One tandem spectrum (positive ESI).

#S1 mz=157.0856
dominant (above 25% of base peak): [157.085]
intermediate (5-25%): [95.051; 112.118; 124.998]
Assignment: Tentative composition C8H13O3+. It comes off at 58 s.

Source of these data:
Organism or sample type: Homo sapiens
Mass spectrometer: maXis
Preparation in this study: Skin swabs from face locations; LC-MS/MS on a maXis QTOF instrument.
Time: day 1, 0 hours after first use
Treatment: Colgate facial cleanser
Material: facial skin swab
Study: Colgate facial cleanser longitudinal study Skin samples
Tags: Facial cleanser, skin, temporal
Accession: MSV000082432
